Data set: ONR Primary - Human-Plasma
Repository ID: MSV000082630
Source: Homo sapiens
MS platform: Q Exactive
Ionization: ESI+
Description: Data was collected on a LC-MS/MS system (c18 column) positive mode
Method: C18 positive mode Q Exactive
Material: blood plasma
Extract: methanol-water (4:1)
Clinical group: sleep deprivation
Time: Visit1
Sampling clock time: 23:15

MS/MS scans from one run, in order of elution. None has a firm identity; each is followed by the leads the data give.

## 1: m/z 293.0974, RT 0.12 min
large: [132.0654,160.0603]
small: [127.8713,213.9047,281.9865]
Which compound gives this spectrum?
Tentatively EDTA, O=C(O)CN(CCN(CC(=O)O)CC(=O)O)CC(=O)O (C10H16N2O8, [M+H]+). Likely class: Carboxylic acids and derivatives.
Possible structures for C10H16N2O8 [M+H]+ (probability): EDTA, O=C(O)CN(CCN(CC(=O)O)CC(=O)O)CC(=O)O 0.58 | O=COCN(CCN(CC(=O)O)CC(=O)O)COC=O 0.14 | EDDS, O=C(O)CC(NCCNC(CC(=O)O)C(=O)O)C(=O)O 0.04 | not listed 0.24
Peaks: m/z 132.0654 C5H10NO3+ | m/z 160.0603 C6H10NO4+

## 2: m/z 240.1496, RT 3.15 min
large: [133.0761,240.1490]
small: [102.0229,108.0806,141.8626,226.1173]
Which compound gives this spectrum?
Tentatively Ditolylguanidine, Cc1ccccc1N=C(N)Nc1ccccc1C (C15H17N3, [M+H]+). Likely class: Benzene and substituted derivatives.
Possible structures for C15H17N3 [M+H]+ (probability): Ditolylguanidine, Cc1ccccc1N=C(N)Nc1ccccc1C 0.68 | not listed 0.32
Peaks: m/z 108.0806 C7H10N+ | m/z 133.0761 C8H9N2+ | m/z 240.1490 C15H18N3+ precursor

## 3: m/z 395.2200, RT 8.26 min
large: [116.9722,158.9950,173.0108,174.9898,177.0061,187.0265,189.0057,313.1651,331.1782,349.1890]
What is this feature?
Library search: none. No formula scored well.

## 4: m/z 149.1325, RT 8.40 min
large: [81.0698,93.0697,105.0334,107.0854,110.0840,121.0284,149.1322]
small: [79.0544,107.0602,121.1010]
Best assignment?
The ion is C11H17+. This scan alone may not settle the call.
